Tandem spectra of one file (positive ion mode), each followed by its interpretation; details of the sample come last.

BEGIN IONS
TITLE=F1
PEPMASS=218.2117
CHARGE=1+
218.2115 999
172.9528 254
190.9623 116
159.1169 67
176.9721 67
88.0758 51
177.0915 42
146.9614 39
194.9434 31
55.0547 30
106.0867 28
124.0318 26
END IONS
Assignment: Tentative composition C12H28NO2+. tR 178 s.

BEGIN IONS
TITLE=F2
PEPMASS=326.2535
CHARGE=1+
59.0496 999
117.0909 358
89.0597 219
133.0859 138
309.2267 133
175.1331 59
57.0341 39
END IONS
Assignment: Likely PPG (5), CC(O)COC(C)COC(C)COC(C)COC(C)CO or a close isomer (C15H32O6, [M+NH4]+). Likely class: Organooxygen compounds. tR 186 s.
Fragment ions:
- 59.0496 = C3H7O+
- 89.0597 = C4H9O2+
- 117.0909 = C6H13O2+
- 133.0859 = C6H13O3+
- 175.1331 = C9H19O3+
- 309.2267 = C15H33O6+ loss of NH3
Structure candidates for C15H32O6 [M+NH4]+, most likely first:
- PPG (5), CC(O)COC(C)COC(C)COC(C)COC(C)CO, p=0.37
- OCCCOCCCOCCCOCCCOCCCO, p=0.29
- none of these, p=0.34

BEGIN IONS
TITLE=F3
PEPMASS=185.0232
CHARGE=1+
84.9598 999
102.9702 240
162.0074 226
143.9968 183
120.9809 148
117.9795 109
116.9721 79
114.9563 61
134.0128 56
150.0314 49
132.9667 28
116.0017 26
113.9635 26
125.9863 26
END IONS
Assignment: Likely calcium adduct ion: CaC5H9N2O3+. tR 189 s.

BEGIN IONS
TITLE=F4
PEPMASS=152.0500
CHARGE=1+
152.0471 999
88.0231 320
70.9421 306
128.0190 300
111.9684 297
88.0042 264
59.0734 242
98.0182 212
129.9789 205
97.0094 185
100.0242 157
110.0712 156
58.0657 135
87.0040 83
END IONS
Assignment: Precursor loses 3 H2O to 98.0182. By mass alone: 58.0657 C3H8N+. Formula: undetermined. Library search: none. tR 191 s.

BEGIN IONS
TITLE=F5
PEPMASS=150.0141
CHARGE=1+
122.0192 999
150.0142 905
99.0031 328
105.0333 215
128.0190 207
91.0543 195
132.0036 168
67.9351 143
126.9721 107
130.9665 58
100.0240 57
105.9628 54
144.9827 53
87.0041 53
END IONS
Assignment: Likely magnesium adduct ion: MgC4H7O3Na+. tR 194 s.

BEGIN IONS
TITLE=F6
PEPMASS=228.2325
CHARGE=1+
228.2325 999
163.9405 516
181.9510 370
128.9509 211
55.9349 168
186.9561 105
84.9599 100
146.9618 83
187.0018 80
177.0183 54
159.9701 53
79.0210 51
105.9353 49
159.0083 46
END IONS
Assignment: Reads as inorganic or metal-containing ion. tR 209 s.

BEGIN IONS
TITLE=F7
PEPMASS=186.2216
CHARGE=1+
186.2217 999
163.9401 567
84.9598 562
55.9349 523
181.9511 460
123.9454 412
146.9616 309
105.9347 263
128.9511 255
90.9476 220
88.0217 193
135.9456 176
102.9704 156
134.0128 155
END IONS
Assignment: Tentative composition C12H28N+. This spectrum alone may not be enough to confirm it. Much of the strong signal is not assigned to this ion. tR 210 s.

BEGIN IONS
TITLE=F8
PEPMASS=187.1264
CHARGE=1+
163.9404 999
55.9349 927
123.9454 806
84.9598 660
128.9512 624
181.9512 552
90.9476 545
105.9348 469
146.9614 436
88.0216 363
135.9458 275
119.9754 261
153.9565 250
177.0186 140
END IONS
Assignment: Tentative composition C9H19N2S+. This spectrum alone may not be enough to confirm it. Much of the strong signal is not assigned to this ion. tR 211 s.

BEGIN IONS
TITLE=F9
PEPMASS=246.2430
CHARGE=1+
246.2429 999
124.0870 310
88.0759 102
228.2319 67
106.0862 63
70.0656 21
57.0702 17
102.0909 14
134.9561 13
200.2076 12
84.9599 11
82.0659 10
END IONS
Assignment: The ion is C14H32NO2+. tR 227 s.

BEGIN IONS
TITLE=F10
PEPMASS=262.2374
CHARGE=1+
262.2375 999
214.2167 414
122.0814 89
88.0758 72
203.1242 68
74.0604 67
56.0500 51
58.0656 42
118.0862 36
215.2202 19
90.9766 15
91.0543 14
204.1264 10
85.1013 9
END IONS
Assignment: Tentatively N,N-bis(2-hydroxyethyl)decan-1-amine oxide, CCCCCCCCCC[N+]([O-])(CCO)CCO or a related isomer (C14H31NO3, [M+H]+). tR 233 s.
Fragment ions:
- 56.0500 = C3H6N+
- 58.0656 = C3H8N+
- 74.0604 = C3H8NO+
- 88.0758 = C4H10NO+
- 118.0862 = C5H12NO2+
- 122.0814 = C4H12NO3+
- 214.2167 = C13H28NO+ loss of CH4O2
- 262.2375 = C14H32NO3+ (precursor)
Structure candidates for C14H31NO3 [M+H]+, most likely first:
- N,N-bis(2-hydroxyethyl)decan-1-amine oxide, CCCCCCCCCC[N+]([O-])(CCO)CCO, p=0.63
- none of these, p=0.37

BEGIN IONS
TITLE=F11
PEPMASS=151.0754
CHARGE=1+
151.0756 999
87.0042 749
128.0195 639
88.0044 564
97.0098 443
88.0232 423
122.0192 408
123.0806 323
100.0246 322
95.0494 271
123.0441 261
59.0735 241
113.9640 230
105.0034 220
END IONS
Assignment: Tentative composition C9H11O2+. This spectrum alone may not be enough to confirm it. Much of the strong signal is not assigned to this ion. tR 237 s.

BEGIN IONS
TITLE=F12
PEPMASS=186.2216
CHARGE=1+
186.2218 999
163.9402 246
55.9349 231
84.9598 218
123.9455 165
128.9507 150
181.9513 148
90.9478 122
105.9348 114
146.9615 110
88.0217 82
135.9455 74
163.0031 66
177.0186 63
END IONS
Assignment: Tentative composition C12H28N+. This spectrum alone may not be enough to confirm it. Much of the strong signal is not assigned to this ion. tR 241 s.

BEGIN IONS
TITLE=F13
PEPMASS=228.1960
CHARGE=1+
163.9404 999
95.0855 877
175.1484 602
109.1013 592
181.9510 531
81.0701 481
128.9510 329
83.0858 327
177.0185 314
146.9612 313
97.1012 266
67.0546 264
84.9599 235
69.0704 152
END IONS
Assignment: The ion is C13H26NO2+. tR 251 s.
Fragment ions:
- 67.0546 = C5H7+
- 69.0704 = C5H9+
- 81.0701 = C6H9+
- 83.0858 = C6H11+
- 95.0855 = C7H11+
- 97.1012 = C7H13+
- 109.1013 = C8H13+
- 175.1484 = C13H19+ loss of 2 H2O + NH3

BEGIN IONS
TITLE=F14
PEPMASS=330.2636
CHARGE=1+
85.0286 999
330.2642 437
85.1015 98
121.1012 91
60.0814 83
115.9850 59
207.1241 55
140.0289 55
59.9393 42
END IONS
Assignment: Tentative composition C18H36NO4+. Likely class: Fatty Acyls. tR 258 s.
Fragment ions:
- 60.0814 = C3H10N+
- 85.0286 = C4H5O2+
- 85.1015 = C6H13+
- 121.1012 = C9H13+
- 330.2642 = C18H36NO4+ (precursor)

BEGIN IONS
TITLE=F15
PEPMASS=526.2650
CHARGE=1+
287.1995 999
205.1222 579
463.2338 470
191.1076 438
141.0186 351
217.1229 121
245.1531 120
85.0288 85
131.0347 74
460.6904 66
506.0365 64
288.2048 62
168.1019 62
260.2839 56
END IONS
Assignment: C26H40NO10+; most likely C26H36O10 as [M+NH4]+. No structure assigned. Likely class: Prenol lipids. tR 283 s.
Fragment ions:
- 85.0288 = C4H5O2+
- 131.0347 = C5H7O4+
- 141.0186 = C6H5O4+
- 168.1019 = C9H14NO2+
- 191.1076 = C12H15O2+
- 205.1222 = C13H17O2+
- 217.1229 = C14H17O2+
- 245.1531 = C16H21O2+
- 463.2338 = C25H35O8+ loss of CH5NO2

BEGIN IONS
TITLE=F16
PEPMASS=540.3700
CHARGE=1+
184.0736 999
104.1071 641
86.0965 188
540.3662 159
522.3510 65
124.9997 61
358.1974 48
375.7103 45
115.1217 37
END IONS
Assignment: By mass alone: 104.1071 C5H14NO+, 86.0965 C5H12N+. Often a marker: 104.1071 (choline); isomers are possible. Formula candidates: C33H50NO5+ (score 0.09, explains 67%). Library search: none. tR 285 s.

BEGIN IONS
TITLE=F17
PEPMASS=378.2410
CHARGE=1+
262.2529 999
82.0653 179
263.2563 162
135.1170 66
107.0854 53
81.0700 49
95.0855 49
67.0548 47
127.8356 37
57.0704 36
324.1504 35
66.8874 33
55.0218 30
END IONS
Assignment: The ion is C18H37NO5P+. Much of the strong signal is not assigned to this ion. tR 286 s.

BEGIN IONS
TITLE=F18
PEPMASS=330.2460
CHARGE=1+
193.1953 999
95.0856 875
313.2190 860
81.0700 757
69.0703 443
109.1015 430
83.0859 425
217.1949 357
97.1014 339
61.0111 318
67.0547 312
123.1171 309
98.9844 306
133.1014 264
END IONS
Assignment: Precursor loses NH3 to 313.2190. Formula candidates: C18H36NO2S+ (score 0.54, explains 95%). Top candidate: [M+H]+ of C18H35NO2S. If C18H36NO2S+: fragment formulas: 313.2190 C18H33O2S+, 217.1949 C16H25+, 193.1953 C14H25+, 133.1014 C10H13+, 123.1171 C9H15+, 109.1015 C8H13+, 97.1014 C7H13+, 95.0856 C7H11+, 83.0859 C6H11+, 81.0700 C6H9+, 69.0703 C5H9+, 67.0547 C5H7+, 61.0111 C2H5S+. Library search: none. tR 290 s.

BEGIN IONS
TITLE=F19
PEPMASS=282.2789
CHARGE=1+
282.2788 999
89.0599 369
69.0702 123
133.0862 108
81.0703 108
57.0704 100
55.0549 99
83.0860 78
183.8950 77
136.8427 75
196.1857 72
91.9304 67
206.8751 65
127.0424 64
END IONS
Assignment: Tentative composition C18H36NO+. tR 296 s.

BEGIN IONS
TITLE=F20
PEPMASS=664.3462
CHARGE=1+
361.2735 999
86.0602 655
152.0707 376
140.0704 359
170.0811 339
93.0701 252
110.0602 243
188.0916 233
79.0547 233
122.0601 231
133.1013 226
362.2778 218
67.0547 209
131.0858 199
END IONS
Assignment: C31H55NO12P+; most likely C31H54NO12P as [M+H]+. No structure assigned. tR 309 s.
Fragment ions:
- 67.0547 = C5H7+
- 79.0547 = C6H7+
- 86.0602 = C4H8NO+
- 93.0701 = C7H9+
- 110.0602 = C6H8NO+
- 122.0601 = C7H8NO+
- 131.0858 = C10H11+
- 133.1013 = C10H13+
- 140.0704 = C7H10NO2+
- 152.0707 = C8H10NO2+
- 170.0811 = C8H12NO3+
- 188.0916 = C8H14NO4+
- 361.2735 = C23H37O3+
Structure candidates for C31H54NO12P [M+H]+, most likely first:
- CCCCCC=CCC=CCC=CCC=CCCCC(=O)OC(CO)COP(=O)(O)OCCNCC1(O)OCC(O)C(O)C1O (in silico), p=0.14
- CCCCCC=CCC=CCC=CCC=CCCCC(=O)OCC(O)COP(=O)(O)OCCNCC1(O)OCC(O)C(O)C1O (in silico), p=0.08
- none of these, p=0.78

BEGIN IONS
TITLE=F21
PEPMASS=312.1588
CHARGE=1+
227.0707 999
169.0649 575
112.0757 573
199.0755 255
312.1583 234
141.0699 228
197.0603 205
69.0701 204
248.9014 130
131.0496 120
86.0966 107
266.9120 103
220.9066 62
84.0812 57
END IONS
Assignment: Likely Piperettine, O=C(C=CC=CC=Cc1ccc2c(c1)OCO2)N1CCCCC1 (C19H21NO3, [M+H]+). Likely class: Benzodioxoles. tR 313 s.
Fragment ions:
- 69.0701 = C5H9+
- 84.0812 = C5H10N+ tetrahydropyridinium (piperidine type)
- 86.0966 = C5H12N+ (piece *N1CCCCC1)
- 112.0757 = C6H10NO+ (piece *C(=O)N1CCCCC1)
- 131.0496 = C9H7O+
- 141.0699 = C11H9+
- 169.0649 = C12H9O+
- 197.0603 = C13H9O2+
- 199.0755 = C13H11O2+ (piece *C=CC=CC=Cc1ccc2c(c1)OCO2)
- 227.0707 = C14H11O3+ (piece *C(=O)C=CC=CC=Cc1ccc2c(c1)OCO2)
- 312.1583 = C19H22NO3+ (precursor)
Structure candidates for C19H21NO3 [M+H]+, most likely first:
- Piperettine, O=C(C=CC=CC=Cc1ccc2c(c1)OCO2)N1CCCCC1, p=0.71
- none of these, p=0.29

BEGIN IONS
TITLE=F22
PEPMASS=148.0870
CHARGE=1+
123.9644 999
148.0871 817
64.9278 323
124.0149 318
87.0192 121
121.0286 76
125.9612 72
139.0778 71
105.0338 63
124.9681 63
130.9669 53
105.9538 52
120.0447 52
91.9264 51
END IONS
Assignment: Tentative composition C8H10N3+. This spectrum alone may not be enough to confirm it. Much of the strong signal is not assigned to this ion. tR 314 s.

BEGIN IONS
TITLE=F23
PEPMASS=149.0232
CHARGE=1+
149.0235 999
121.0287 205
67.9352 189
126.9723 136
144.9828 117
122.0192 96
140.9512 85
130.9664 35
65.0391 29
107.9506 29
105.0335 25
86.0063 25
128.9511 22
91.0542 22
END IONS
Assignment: Tentative composition C8H5O3+. tR 318 s.

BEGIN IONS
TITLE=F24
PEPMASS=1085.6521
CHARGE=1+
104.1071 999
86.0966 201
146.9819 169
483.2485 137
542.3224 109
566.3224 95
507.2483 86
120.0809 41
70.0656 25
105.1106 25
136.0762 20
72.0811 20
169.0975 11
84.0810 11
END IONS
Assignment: Tentative composition C54H100N2NaO14P2+. tR 319 s.
Fragment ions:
- 86.0966 = C5H12N+
- 104.1071 = C5H14NO+
- 120.0809 = C8H10N+
- 146.9819 = C2H5NaO4P+

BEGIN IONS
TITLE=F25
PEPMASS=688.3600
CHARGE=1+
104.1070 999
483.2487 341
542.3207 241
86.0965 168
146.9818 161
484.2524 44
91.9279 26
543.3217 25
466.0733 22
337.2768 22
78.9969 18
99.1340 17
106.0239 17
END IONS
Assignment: By mass alone: 104.1070 C5H14NO+, 86.0965 C5H12N+. Often a marker: 104.1070 (choline), 86.0965 (leucine or isoleucine immonium); isomers are possible. Formula: undetermined. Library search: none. tR 319 s.

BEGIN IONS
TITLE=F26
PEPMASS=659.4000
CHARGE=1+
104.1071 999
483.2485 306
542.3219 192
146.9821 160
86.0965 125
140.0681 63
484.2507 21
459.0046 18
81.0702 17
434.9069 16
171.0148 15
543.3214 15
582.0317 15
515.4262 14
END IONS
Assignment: By mass alone: 104.1071 C5H14NO+, 86.0965 C5H12N+. Often a marker: 104.1071 (choline); isomers are possible. Formula: undetermined. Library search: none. tR 319 s.

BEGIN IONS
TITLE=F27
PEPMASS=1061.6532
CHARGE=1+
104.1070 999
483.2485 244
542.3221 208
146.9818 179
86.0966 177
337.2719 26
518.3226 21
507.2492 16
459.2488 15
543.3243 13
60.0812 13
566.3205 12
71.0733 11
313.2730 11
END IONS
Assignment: Tentative composition C52H100N2NaO14P2+. tR 320 s.
Fragment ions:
- 86.0966 = C5H12N+
- 104.1070 = C5H14NO+
- 146.9818 = C2H5NaO4P+

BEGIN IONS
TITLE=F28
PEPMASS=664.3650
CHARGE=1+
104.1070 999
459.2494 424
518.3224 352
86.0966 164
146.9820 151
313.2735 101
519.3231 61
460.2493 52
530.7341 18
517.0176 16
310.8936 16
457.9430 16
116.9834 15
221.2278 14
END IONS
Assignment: By mass alone: 104.1070 C5H14NO+, 86.0966 C5H12N+. Often a marker: 104.1070 (choline), 86.0966 (leucine or isoleucine immonium); isomers are possible. Formula: undetermined. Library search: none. tR 328 s.

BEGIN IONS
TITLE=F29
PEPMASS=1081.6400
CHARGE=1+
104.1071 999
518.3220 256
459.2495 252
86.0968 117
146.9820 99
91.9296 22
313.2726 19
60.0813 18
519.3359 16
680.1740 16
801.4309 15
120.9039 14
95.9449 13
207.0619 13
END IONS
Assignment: By mass alone: 104.1071 C5H14NO+, 86.0968 C5H12N+. Often a marker: 104.1071 (choline); isomers are possible. Formula: undetermined. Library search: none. tR 328 s.

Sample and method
Source: Homo sapiens
MS platform: Q Exactive
Preparation in this study: DDA LC-MS/MS on Q Exactive; plasma (NIST SRM 1950) alone or spiked with PEG or swab extract.
This injection: material: plasma (NIST SRM 1950); treatment: unspiked; method: DDA, Q Exactive
Study: KendrickMassFilter EvaluationDataset PUBLIC
MassIVE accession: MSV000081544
